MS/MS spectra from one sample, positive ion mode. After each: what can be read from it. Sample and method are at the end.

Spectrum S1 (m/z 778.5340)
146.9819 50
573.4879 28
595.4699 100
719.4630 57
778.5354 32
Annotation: Main product ions: 719.4630 C39H69NaO8P+, 573.4879 C37H65O4+, 146.9819 C2H5NaO4P+. Tentative composition C42H78NNaO8P+. Class: Glycerophospholipids. Eluted at 1058 s.

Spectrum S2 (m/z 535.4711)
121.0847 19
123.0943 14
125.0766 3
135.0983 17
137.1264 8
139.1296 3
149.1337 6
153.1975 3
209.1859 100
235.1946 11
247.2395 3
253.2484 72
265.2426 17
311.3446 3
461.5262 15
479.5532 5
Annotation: Composition C34H63O4+; not identified further. This scan alone may not settle the call. Eluted at 1086 s.

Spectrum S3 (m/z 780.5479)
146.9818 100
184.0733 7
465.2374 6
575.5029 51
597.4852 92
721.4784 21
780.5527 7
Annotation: Likely formula C42H80NO8P ([M+Na]+, ion C42H80NNaO8P+). Class: Glycerophospholipids. Eluted at 1153 s.

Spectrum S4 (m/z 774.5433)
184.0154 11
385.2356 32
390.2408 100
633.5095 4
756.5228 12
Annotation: Composition C45H77NO7P+; not identified further. Class: Glycerophospholipids. This scan alone may not settle the call. Eluted at 1199 s.

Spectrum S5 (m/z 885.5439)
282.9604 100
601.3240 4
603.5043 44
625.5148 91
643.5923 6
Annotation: Tentative composition C45H83NaO13P+. This scan alone may not settle the call. Eluted at 1046 s.

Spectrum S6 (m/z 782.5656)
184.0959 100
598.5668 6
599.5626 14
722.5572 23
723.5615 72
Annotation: Tentative composition C44H81NO8P+. This scan alone may not settle the call. Eluted at 1145 s.

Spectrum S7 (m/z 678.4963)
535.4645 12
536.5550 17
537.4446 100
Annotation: Tentative composition C36H71NO8P+. What was isolated is the M+2 isotope of that ion. Eluted at 1091 s.

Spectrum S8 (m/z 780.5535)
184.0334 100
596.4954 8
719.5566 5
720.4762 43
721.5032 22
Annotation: Composition C44H79NO8P+; not identified further. This scan alone may not settle the call. Eluted at 1063 s.

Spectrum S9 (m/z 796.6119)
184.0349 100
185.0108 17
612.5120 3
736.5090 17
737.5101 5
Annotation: Tentative composition C46H85NO7P+. What was isolated is the M+2 isotope of that ion. Eluted at 1210 s.

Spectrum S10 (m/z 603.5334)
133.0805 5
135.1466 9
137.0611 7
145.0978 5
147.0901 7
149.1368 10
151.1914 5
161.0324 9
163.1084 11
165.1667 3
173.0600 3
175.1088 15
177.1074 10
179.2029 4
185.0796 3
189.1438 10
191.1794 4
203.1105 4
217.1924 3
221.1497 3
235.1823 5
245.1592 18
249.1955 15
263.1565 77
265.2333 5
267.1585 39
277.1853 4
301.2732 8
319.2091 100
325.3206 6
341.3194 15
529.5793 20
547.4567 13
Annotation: Tentative composition C39H71O4+. Eluted at 1050 s.

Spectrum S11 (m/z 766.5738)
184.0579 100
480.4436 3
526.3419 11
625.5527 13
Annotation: Tentative composition C44H81NO7P+. Eluted at 1185 s.

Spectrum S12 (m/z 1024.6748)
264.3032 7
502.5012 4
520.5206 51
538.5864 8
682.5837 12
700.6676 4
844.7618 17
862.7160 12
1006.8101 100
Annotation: Tentative composition C52H98NO18+. This scan alone may not settle the call. Some main peaks are unassigned, so the spectrum may be mixed. Eluted at 1071 s.

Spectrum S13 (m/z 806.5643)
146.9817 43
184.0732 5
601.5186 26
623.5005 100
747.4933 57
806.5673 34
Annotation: Fragment formulas: 747.4933 C41H73NaO8P+, 146.9817 C2H5NaO4P+. Probably PC 36:3, C44H82NO8P, as [M+Na]+. Eluted at 1177 s.

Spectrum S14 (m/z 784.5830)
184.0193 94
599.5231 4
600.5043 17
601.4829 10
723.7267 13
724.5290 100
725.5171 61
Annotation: Assigned ions: 724.5290 C41H75NO7P+, 601.4829 C38H65O5+. Tentatively the lipid PC 36:3 (C44H82NO8P, [M+H]+). Eluted at 1224 s.

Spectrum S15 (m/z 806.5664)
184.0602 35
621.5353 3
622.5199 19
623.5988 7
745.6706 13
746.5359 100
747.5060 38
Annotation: Tentative composition C46H81NO8P+. This scan alone may not settle the call. Some main peaks are unassigned, so the spectrum may be mixed. Eluted at 1074 s.

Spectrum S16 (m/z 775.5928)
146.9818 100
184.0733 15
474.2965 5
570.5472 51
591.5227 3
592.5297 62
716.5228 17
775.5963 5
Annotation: Tentative composition C42H84N2O8P+. This scan alone may not settle the call. Eluted at 1175 s.

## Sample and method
Species: Homo sapiens
Mass spectrometer: LTQ Velos ETD
Material: blood plasma
Method: LC-MS/MS lipidomics positive mode
Clinical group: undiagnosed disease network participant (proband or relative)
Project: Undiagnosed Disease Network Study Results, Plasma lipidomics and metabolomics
